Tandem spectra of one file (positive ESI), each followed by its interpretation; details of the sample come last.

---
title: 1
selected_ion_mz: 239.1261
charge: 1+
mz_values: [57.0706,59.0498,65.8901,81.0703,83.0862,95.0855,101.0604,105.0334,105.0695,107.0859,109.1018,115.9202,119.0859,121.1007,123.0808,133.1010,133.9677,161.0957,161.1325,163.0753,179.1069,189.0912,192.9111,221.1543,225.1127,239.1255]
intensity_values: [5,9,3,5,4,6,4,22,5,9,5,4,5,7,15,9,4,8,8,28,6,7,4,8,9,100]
C11H20NaO4+; most likely C11H20O4 as [M+Na]+. No structure assigned. This ion alone may not settle the call. (p = 0.75). Retention time: 405 s.
Annotated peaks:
239.1255 = C11H20NaO4+ (precursor)
179.1069 = C11H15O2+ loss of H5NaO2
161.0957 = C11H13O+ loss of H7NaO3
133.1010 = C10H13+
123.0808 = C8H11O+
121.1007 = C9H13+
119.0859 = C9H11+
109.1018 = C8H13+
107.0859 = C8H11+
105.0695 = C8H9+
105.0334 = C7H5O+
101.0604 = C5H9O2+
95.0855 = C7H11+
83.0862 = C6H11+
81.0703 = C6H9+
59.0498 = C3H7O+
57.0706 = C4H9+

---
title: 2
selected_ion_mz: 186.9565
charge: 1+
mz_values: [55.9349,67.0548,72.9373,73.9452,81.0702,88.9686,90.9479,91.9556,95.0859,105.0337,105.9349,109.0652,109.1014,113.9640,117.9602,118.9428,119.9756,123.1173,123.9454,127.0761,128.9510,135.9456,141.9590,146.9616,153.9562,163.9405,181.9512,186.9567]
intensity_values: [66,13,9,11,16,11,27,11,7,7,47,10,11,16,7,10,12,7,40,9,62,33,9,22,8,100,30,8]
Likely inorganic or metal-containing ion. (p = 0.80). Retention time: 405 s.

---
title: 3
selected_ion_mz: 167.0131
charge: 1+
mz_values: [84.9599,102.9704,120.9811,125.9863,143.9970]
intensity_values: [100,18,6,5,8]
Likely inorganic or metal-containing ion. (p = 0.80). Retention time: 405 s.

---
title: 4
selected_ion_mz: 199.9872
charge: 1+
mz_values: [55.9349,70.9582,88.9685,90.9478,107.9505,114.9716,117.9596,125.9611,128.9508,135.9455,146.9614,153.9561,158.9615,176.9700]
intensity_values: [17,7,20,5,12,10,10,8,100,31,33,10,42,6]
Likely inorganic or metal-containing ion. (p = 0.80). Retention time: 407 s.

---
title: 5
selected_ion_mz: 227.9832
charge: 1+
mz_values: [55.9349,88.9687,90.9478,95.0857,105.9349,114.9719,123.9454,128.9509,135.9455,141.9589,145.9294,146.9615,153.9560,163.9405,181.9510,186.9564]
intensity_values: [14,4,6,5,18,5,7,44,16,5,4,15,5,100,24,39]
Likely inorganic or metal-containing ion. (p = 0.80). Retention time: 409 s.

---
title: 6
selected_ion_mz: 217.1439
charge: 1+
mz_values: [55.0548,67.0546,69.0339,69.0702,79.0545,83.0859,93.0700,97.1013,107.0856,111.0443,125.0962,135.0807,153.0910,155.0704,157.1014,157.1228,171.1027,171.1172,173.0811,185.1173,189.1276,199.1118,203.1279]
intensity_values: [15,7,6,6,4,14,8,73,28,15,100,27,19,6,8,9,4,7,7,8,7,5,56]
[M+H]+ of C11H20O4; best candidate, uncertain: Dimethyl azelate, COC(=O)CCCCCCCC(=O)OC. Class: Fatty Acyls. (p = 0.70). Retention time: 409 s.
Ranked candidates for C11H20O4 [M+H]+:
70% Dimethyl azelate, COC(=O)CCCCCCCC(=O)OC
4% 10-Methoxy-10-oxodecanoic acid, COC(=O)CCCCCCCCC(=O)O
26% something else
Annotated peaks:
203.1279 = C10H19O4+ loss of CH2
185.1173 = C10H17O3+ loss of CH4O
173.0811 = C8H13O4+ loss of C3H8
171.1027 = C9H15O3+ loss of C2H6O
157.1228 = C9H17O2+ loss of C2H4O2
155.0704 = C8H11O3+ loss of C3H10O
153.0910 = C9H13O2+ loss of C2H8O2
135.0807 = C9H11O+ loss of C2H10O3
125.0962 = C8H13O+ loss of C3H8O3
111.0443 = C6H7O2+
107.0856 = C8H11+
97.1013 = C7H13+
93.0700 = C7H9+
83.0859 = C6H11+
79.0545 = C6H7+
69.0702 = C5H9+
69.0339 = C4H5O+
67.0546 = C5H7+
55.0548 = C4H7+

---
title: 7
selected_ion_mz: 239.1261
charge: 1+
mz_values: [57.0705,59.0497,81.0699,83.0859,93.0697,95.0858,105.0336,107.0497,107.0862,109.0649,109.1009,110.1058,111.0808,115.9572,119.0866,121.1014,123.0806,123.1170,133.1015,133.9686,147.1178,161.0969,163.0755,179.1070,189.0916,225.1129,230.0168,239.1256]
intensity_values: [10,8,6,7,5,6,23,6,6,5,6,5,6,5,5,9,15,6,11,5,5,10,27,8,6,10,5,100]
Composition C11H20NaO4+; not identified further. Class: Fatty Acyls. This ion alone may not settle the call. (p = 0.94). Retention time: 410 s.
Annotated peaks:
239.1256 = C11H20NaO4+ (precursor)
179.1070 = C11H15O2+ loss of H5NaO2
161.0969 = C11H13O+ loss of H7NaO3
147.1178 = C11H15+ loss of H5NaO4
133.1015 = C10H13+
123.1170 = C9H15+
123.0806 = C8H11O+
121.1014 = C9H13+
119.0866 = C9H11+
111.0808 = C7H11O+
109.1009 = C8H13+
109.0649 = C7H9O+
107.0862 = C8H11+
107.0497 = C7H7O+
105.0336 = C7H5O+
95.0858 = C7H11+
93.0697 = C7H9+
83.0859 = C6H11+
81.0699 = C6H9+
59.0497 = C3H7O+
57.0705 = C4H9+

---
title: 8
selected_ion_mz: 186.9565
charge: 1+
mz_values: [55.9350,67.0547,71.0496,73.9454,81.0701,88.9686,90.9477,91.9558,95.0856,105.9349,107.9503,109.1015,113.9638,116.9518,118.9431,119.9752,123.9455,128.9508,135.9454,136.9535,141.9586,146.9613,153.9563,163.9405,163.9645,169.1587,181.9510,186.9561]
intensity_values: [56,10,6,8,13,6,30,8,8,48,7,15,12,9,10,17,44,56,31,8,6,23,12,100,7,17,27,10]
Likely inorganic or metal-containing ion. (p = 0.80). Retention time: 410 s.

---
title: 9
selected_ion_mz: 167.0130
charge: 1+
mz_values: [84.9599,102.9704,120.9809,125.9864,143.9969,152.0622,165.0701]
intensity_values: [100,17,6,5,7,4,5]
Likely inorganic or metal-containing ion. (p = 0.80). Retention time: 411 s.

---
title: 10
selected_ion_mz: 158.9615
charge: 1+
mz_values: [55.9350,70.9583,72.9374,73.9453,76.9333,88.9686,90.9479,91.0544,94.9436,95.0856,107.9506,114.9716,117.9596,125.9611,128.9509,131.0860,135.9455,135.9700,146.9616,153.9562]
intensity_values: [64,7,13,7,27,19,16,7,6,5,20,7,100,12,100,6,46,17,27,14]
Likely inorganic or metal-containing ion. (p = 0.80). Retention time: 412 s.

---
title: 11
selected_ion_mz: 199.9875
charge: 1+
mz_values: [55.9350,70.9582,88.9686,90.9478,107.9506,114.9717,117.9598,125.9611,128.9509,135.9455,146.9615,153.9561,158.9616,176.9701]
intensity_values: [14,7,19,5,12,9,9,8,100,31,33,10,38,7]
Likely inorganic or metal-containing ion. (p = 0.80). Retention time: 413 s.

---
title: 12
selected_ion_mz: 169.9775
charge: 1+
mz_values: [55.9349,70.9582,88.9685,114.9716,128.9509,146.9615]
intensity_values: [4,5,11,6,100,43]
Likely inorganic or metal-containing ion. (p = 0.80). Retention time: 413 s.

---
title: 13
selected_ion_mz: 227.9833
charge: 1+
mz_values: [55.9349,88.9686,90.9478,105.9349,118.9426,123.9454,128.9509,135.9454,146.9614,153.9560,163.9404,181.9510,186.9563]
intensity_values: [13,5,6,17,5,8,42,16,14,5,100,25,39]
Likely inorganic or metal-containing ion. (p = 0.80). Retention time: 414 s.

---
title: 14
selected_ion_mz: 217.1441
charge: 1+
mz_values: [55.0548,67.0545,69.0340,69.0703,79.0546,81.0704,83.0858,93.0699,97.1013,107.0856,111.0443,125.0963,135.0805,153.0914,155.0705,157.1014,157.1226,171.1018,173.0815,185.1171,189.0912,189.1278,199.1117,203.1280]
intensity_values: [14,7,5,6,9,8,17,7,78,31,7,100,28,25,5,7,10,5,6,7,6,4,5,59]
[M+H]+ of C11H20O4, probably Dimethyl azelate, COC(=O)CCCCCCCC(=O)OC. Class: Fatty Acyls. (p = 0.70). Retention time: 415 s.
Ranked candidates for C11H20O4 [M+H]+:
70% Dimethyl azelate, COC(=O)CCCCCCCC(=O)OC
4% 10-Methoxy-10-oxodecanoic acid, COC(=O)CCCCCCCCC(=O)O
26% something else
Annotated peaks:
203.1280 = C10H19O4+ loss of CH2
185.1171 = C10H17O3+ loss of CH4O
173.0815 = C8H13O4+ loss of C3H8
171.1018 = C9H15O3+ loss of C2H6O
157.1226 = C9H17O2+ (*CCCCCCCC(=O)OC)
155.0705 = C8H11O3+ loss of C3H10O
153.0914 = C9H13O2+ loss of C2H8O2
135.0805 = C9H11O+ loss of C2H10O3
125.0963 = C8H13O+ loss of C3H8O3
111.0443 = C6H7O2+
107.0856 = C8H11+
97.1013 = C7H13+
93.0699 = C7H9+
83.0858 = C6H11+
81.0704 = C6H9+
79.0546 = C6H7+
69.0703 = C5H9+
69.0340 = C4H5O+
67.0545 = C5H7+
55.0548 = C4H7+

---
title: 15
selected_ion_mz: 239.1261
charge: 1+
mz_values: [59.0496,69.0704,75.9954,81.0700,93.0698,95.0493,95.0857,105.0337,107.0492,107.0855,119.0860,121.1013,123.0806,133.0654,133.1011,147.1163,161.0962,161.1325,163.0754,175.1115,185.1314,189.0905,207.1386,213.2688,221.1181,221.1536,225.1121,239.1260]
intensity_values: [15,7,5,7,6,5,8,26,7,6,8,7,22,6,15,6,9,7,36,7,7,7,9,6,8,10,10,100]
Composition C11H20NaO4+; not identified further. Class: Fatty Acyls. This ion alone may not settle the call. (p = 0.95). Retention time: 415 s.
Annotated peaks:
239.1260 = C11H20NaO4+ (precursor)
161.0962 = C11H13O+ loss of H7NaO3
147.1163 = C11H15+ loss of H5NaO4
133.1011 = C10H13+
133.0654 = C9H9O+
123.0806 = C8H11O+
121.1013 = C9H13+
119.0860 = C9H11+
107.0855 = C8H11+
107.0492 = C7H7O+
105.0337 = C7H5O+
95.0857 = C7H11+
95.0493 = C6H7O+
93.0698 = C7H9+
81.0700 = C6H9+
69.0704 = C5H9+
59.0496 = C3H7O+

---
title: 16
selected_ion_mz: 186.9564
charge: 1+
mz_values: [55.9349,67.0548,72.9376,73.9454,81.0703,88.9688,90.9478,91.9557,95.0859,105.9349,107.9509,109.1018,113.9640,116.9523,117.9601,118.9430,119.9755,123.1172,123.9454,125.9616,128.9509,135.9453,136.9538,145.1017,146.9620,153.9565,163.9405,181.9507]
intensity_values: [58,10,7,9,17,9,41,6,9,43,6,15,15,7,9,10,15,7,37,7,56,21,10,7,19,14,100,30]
Likely inorganic or metal-containing ion. (p = 0.80). Retention time: 415 s.

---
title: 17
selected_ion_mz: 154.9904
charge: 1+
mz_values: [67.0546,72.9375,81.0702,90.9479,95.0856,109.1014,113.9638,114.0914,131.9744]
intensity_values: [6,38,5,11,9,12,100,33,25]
Likely iron adduct ion: FeC4H7N2O+. (p = 0.96). Retention time: 416 s.

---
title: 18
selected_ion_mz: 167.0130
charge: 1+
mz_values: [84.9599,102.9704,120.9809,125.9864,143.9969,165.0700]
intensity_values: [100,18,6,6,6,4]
Likely inorganic or metal-containing ion. (p = 0.80). Retention time: 416 s.

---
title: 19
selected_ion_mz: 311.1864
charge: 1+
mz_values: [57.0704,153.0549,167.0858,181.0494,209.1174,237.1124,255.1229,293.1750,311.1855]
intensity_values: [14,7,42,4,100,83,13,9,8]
C17H27O5+; most likely C17H26O5 as [M+H]+. No structure assigned. (p = 0.82). Retention time: 417 s.
Annotated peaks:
311.1855 = C17H27O5+ (precursor)
293.1750 = C17H25O4+ loss of H2O
255.1229 = C13H19O5+ loss of C4H8
237.1124 = C13H17O4+ loss of C4H10O
209.1174 = C12H17O3+
181.0494 = C9H9O4+
167.0858 = C13H11+
153.0549 = C8H9O3+
57.0704 = C4H9+

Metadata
Species: Mus musculus
Instrument: Q Exactive
Study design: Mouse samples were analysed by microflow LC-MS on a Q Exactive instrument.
Preparation in this study: Microflow LC on a Q Exactive.
Method: microflow LC, Q Exactive
Study: 07192021 samples QE data
